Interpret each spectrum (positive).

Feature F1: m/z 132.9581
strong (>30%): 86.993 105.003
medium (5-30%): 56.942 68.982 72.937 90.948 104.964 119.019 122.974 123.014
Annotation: Probably not a sample metabolite as such: iron adduct ion, FeC2H5O3+. A better scan would help confirm this. The spectrum may be mixed. tR 2.9 min. CE 60.

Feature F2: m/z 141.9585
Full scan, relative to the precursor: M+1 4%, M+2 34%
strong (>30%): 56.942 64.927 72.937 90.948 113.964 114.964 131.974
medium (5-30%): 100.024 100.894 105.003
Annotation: Reads as inorganic or metal-containing ion. tR 2.9 min. CE 60.

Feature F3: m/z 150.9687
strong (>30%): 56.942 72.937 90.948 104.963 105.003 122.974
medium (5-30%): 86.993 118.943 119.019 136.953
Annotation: Precursor loses CO to 122.974, CH2O2 to 104.963, C2H4O2 to 90.948. The spectrum may be mixed. tR 2.9 min. CE 60.

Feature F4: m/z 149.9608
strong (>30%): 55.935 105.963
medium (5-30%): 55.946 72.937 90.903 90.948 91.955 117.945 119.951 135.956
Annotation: Reads as inorganic or metal-containing ion. The spectrum may be mixed. tR 2.9 min. CE 60.

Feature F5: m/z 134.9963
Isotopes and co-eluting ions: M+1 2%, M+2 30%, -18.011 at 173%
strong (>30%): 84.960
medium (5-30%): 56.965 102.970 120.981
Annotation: Probably not a sample metabolite as such: calcium adduct ion, CaC2H7O4+. tR 2.9 min. CE 60.

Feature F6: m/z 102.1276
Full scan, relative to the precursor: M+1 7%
strong (>30%): 102.128 [precursor]
medium (5-30%): 58.065 [C3H8N+ loss of C3H8] 74.096 [C4H12N+ loss of C2H4]
weak (<5%): 56.050 57.070 [C4H9+ loss of C2H7N] 60.044 72.081 [C4H10N+ loss of C2H6] 74.060 84.044 85.029
Annotation: Likely formula C6H15N ([M+H]+, ion C6H16N+). Class: Organonitrogen compounds. tR 2.9 min. CE 60.
Structure candidates for C6H15N [M+H]+, most likely first: Triethylamine, CCN(CC)CC: 0.56; none of these: 0.44

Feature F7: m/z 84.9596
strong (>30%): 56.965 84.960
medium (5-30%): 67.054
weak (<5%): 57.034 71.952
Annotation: Reads as inorganic or metal-containing ion. tR 2.9 min. CE 60.

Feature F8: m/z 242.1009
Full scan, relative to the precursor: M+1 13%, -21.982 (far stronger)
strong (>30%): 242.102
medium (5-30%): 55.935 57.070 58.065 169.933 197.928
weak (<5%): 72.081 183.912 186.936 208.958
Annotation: Ion formula C10H13N5NaO+; adduct and structure open. Another ion of the same compound would help confirm this. tR 2.9 min. CE 60.

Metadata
Mass spectrometer: Thermo Q Exactive Orbitrap
Method: positive mode, data-dependent top5 MS2
Material: cytokinin standard mix
Run type: standard
Sample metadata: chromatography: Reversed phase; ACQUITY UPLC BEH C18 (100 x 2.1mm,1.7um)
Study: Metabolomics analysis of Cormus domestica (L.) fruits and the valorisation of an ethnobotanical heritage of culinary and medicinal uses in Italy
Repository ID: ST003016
